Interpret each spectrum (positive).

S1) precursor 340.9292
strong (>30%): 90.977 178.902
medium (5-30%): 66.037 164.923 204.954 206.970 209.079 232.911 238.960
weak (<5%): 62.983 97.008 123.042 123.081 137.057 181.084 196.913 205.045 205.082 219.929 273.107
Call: Likely inorganic or metal-containing ion. The spectrum may be mixed. Elutes at 27.4 min. CE 27.5.

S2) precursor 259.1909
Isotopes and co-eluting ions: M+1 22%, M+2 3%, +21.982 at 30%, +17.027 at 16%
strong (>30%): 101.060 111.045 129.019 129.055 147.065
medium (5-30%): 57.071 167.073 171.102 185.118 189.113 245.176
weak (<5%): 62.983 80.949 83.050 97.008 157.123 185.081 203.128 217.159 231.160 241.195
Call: C14H27O4+; most likely C14H26O4 as [M+H]+. No structure assigned. Class: Fatty Acyls. Elutes at 27.4 min. CE 27.5.
Structure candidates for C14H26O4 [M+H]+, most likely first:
Diisobutyl adipate, CC(C)COC(=O)CCCCC(=O)OCC(C)C, p=0.30
dibutyladipate, CCCCOC(=O)CCCCC(=O)OCCCC, p=0.21
not listed, p=0.49
Peaks:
57.071 C4H9+
83.050 C5H7O+
101.060 C5H9O2+
111.045 C6H7O2+
129.055 C6H9O3+
147.065 C6H11O4+
171.102 C9H15O3+
185.118 C10H17O3+
189.113 C9H17O4+
245.176 C13H25O4+

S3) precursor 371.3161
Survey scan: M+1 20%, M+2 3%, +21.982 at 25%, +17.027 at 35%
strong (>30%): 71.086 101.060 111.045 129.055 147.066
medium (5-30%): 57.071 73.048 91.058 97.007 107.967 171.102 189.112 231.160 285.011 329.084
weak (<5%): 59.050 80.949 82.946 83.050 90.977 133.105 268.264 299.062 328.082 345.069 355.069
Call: Likely Di(2-ethylhexyl) adipate, CCCCC(CC)COC(=O)CCCCC(=O)OCC(CC)CCCC (C22H42O4, [M+H]+). Class: Fatty Acyls. Elutes at 27.5 min. CE 27.5.
Structure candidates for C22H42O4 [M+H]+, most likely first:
Di(2-ethylhexyl) adipate, CCCCC(CC)COC(=O)CCCCC(=O)OCC(CC)CCCC, p=0.86
not listed, p=0.14
Peaks:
57.071 C4H9+ (piece *CCCC)
71.086 C5H11+
101.060 C5H9O2+
111.045 C6H7O2+
129.055 C6H9O3+
147.066 C6H11O4+
171.102 C9H15O3+
189.112 C9H17O4+
231.160 C12H23O4+

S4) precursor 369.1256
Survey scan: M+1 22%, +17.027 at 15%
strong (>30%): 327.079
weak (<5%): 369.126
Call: [M+H]+ of C21H21O4P; probably 2-Isopropylphenyl diphenyl phosphate, CC(C)c1ccccc1OP(=O)(Oc1ccccc1)Oc1ccccc1 or a near isomer. Elutes at 27.4 min. CE 27.5.
Structure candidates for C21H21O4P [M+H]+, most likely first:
2-Isopropylphenyl diphenyl phosphate, CC(C)c1ccccc1OP(=O)(Oc1ccccc1)Oc1ccccc1, p=0.13
diphenyl (4-propan-2-ylphenyl) phosphate, CC(C)c1ccc(OP(=O)(Oc2ccccc2)Oc2ccccc2)cc1, p=0.04
not listed, p=0.83
Peaks:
327.079 C18H16O4P+
369.126 C21H22O4P+ (precursor)

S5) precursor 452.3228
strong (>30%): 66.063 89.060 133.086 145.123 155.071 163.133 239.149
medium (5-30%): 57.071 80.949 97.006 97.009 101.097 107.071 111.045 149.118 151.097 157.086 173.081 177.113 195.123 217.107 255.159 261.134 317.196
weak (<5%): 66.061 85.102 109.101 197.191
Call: Likely Bis[2-(2-butoxyethoxy)ethyl] hexandioate, CCCCOCCOCCOC(=O)CCCCC(=O)OCCOCCOCCCC (C22H42O8, [M+NH4]+). The spectrum may be mixed. Elutes at 27.4 min. CE 27.5.
Structure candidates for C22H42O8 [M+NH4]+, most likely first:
Bis[2-(2-butoxyethoxy)ethyl] hexandioate, CCCCOCCOCCOC(=O)CCCCC(=O)OCCOCCOCCCC, p=0.71
not listed, p=0.29
Peaks:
57.071 C4H9+ (piece *CCCC)
85.102 C6H13+
89.060 C4H9O2+
101.097 C6H13O+ (piece *CCOCCCC)
107.071 C4H11O3+
111.045 C6H7O2+
133.086 C6H13O3+
145.123 C8H17O2+ (piece *CCOCCOCCCC)
149.118 C7H17O3+
151.097 C6H15O4+
155.071 C8H11O3+
157.086 C8H13O3+
163.133 C8H19O3+ (piece *OCCOCCOCCCC)
173.081 C8H13O4+
177.113 C8H17O4+
195.123 C8H19O5+
217.107 C10H17O5+
239.149 C10H23O6+

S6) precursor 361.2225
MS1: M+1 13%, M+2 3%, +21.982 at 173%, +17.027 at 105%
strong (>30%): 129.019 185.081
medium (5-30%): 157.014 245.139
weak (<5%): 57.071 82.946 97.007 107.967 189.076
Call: Likely Tributyl citrate, CCCCOC(=O)CC(O)(CC(=O)OCCCC)C(=O)OCCCC (C18H32O7, [M+H]+). Class: Carboxylic acids and derivatives. Elutes at 27.4 min. CE 27.5.
Structure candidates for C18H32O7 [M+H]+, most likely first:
Tributyl citrate, CCCCOC(=O)CC(O)(CC(=O)OCCCC)C(=O)OCCCC, p=0.83
tris(2-methylpropyl) 2-hydroxypropane-1,2,3-tricarboxylate, CC(C)COC(=O)CC(O)(CC(=O)OCC(C)C)C(=O)OCC(C)C, p=0.05
not listed, p=0.12
Peaks:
129.019 C5H5O4+
157.014 C6H5O5+
185.081 C9H13O4+
245.139 C12H21O5+ (piece *C(O)(CC(=O)OCCCC)C(=O)OCCCC)

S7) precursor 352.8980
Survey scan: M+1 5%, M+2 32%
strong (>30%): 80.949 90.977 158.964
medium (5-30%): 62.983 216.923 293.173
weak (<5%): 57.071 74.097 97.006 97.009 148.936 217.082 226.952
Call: Likely inorganic or metal-containing ion. Elutes at 27.5 min. CE 27.5.

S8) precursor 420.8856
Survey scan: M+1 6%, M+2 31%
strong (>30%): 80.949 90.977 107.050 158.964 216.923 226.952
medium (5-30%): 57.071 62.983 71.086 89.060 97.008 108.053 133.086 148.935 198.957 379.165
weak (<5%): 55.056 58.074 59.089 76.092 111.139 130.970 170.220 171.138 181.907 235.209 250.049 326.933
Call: Likely inorganic or metal-containing ion. Elutes at 27.4 min. CE 27.5.

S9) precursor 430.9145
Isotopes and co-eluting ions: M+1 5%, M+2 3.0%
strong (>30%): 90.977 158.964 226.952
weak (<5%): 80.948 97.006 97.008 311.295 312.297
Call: Reads as salt cluster ion (C6H6O12Na7+). Elutes at 27.4 min. CE 27.5.

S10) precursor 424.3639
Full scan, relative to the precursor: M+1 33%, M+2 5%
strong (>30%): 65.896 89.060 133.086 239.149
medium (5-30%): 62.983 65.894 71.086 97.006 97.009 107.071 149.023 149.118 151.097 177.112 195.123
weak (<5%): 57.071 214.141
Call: [M+NH4]+ of C22H46O6; probably Laureth-5, CCCCCCCCCCCCOCCOCCOCCOCCOCCO or a near isomer. Class: Organooxygen compounds. Elutes at 27.3 min. CE 27.5.
Structure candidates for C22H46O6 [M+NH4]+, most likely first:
Laureth-5, CCCCCCCCCCCCOCCOCCOCCOCCOCCO, p=0.47
CCCCCCCCCCC(C)OCCOCCOCCOCCOCCO, p=0.17
CCCCCCCCCC(CC)OCCOCCOCCOCCOCCO, p=0.09
CCCCCCCC(CCCC)OCCOCCOCCOCCOCCO, p=0.04
not listed, p=0.23
Peaks:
57.071 C4H9+
71.086 C5H11+
107.071 C4H11O3+
149.118 C7H17O3+
151.097 C6H15O4+
195.123 C8H19O5+
239.149 C10H23O6+

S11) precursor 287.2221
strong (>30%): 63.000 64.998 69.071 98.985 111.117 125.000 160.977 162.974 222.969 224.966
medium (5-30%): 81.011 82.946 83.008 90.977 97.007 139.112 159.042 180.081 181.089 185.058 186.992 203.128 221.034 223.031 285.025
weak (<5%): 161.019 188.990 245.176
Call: C16H31O4+; most likely C16H30O4 as [M+H]+. No structure assigned. Much of the strong signal is not assigned to this ion. The spectrum may be mixed. Elutes at 27.4 min. CE 27.5.

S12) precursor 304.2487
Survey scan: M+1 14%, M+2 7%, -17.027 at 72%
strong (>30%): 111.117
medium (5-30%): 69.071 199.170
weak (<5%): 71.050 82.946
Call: Likely 2,2,4-Trimethyl-1,3-pentadienol diisobutyrate, CC(C)C(=O)OCC(C)(C)C(OC(=O)C(C)C)C(C)C (C16H30O4, [M+NH4]+). Class: Carboxylic acids and derivatives. Elutes at 27.4 min. CE 27.5.
Structure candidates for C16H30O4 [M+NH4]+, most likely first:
2,2,4-Trimethyl-1,3-pentadienol diisobutyrate, CC(C)C(=O)OCC(C)(C)C(OC(=O)C(C)C)C(C)C, p=0.88
(3-butanoyloxy-2,2,4-trimethylpentyl) butanoate, CCCC(=O)OCC(C)(C)C(OC(=O)CCC)C(C)C, p=0.04
not listed, p=0.08
Peaks:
69.071 C5H9+
111.117 C8H15+
199.170 C12H23O2+

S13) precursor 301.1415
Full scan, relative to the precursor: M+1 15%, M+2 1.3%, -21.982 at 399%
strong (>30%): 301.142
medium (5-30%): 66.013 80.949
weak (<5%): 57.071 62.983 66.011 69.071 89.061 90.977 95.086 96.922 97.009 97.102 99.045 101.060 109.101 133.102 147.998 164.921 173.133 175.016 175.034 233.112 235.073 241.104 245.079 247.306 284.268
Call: Best ion formula, uncertain: C16H22NaO4+. Elutes at 27.4 min. CE 27.5.

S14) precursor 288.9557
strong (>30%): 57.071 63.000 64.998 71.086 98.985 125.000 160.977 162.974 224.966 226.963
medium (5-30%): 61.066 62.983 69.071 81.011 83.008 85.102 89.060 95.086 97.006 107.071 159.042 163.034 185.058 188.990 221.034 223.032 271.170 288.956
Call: No confident formula. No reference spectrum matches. The spectrum may be mixed. Elutes at 27.4 min. CE 27.5.

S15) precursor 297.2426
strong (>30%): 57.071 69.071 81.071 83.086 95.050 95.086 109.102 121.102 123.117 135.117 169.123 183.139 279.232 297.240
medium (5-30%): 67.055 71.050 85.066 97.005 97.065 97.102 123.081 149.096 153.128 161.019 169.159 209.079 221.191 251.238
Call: Losses from the precursor: H2O to 279.232. Fragments with one fitting formula: 169.159 C11H21O+, 169.123 C10H17O2+, 153.128 C10H17O+, 135.117 C10H15+, 123.117 C9H15+, 123.081 C8H11O+, 121.102 C9H13+, 109.102 C8H13+, 97.102 C7H13+, 97.065 C6H9O+, 95.086 C7H11+, 95.050 C6H7O+, 85.066 C5H9O+. No confident formula. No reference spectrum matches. The spectrum may be mixed. Elutes at 27.4 min. CE 27.5.

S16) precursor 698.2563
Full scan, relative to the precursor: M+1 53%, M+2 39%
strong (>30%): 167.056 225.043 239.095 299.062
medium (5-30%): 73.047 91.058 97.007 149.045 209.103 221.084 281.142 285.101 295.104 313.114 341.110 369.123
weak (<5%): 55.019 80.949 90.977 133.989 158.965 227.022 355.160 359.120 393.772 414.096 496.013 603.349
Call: Likely siloxane background ion. Elutes at 27.4 min. CE 27.5.

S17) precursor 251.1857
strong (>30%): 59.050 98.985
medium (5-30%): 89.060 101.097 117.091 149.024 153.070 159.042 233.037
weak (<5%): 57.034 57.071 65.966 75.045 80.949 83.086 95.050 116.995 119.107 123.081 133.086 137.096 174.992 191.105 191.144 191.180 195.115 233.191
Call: C12H27O5+; most likely C12H26O5 as [M+H]+. No structure assigned. The spectrum may be mixed. Elutes at 27.4 min. CE 27.5.

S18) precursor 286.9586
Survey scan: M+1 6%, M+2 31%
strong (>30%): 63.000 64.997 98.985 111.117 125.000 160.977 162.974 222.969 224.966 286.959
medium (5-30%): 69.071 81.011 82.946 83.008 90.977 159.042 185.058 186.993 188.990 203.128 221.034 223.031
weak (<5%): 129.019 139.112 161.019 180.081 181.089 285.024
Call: [M+H]+ of C6H12Cl3O4P: Tris(2-chloroethyl) phosphate, O=P(OCCCl)(OCCCl)OCCCl. The selected precursor is its M+2 isotope peak. Elutes at 27.4 min. CE 27.5.

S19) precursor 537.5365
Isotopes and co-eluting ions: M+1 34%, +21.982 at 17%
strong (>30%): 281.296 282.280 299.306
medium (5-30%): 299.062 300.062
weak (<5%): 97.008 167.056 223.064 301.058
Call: [M+H]+ of C34H68N2O2; probably N-[2-(hexadecanoylamino)ethyl]hexadecanamide, CCCCCCCCCCCCCCCC(=O)NCCNC(=O)CCCCCCCCCCCCCCC or a near isomer. Class: Fatty Acyls. Elutes at 27.4 min. CE 27.5.
Structure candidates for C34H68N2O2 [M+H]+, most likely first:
N-[2-(hexadecanoylamino)ethyl]hexadecanamide, CCCCCCCCCCCCCCCC(=O)NCCNC(=O)CCCCCCCCCCCCCCC, p=0.73
2-hexyl-N-[2-(2-hexyldecanoylamino)ethyl]decanamide, CCCCCCCCC(CCCCCC)C(=O)NCCNC(=O)C(CCCCCC)CCCCCCCC, p=0.04
not listed, p=0.23
Peaks:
281.296 C18H37N2+
282.280 C18H36NO+
299.306 C18H39N2O+

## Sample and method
Source: Homo sapiens
Mass spectrometer: Thermo Q Exactive Orbitrap
Run details: material: Adipocyte spheroids; treatment: adipogenic differentiation cocktail; method: ACN phase; reversed phase C18; positive mode; time: day 19; extract: ACN phase; strain: TERT-hWA
Study: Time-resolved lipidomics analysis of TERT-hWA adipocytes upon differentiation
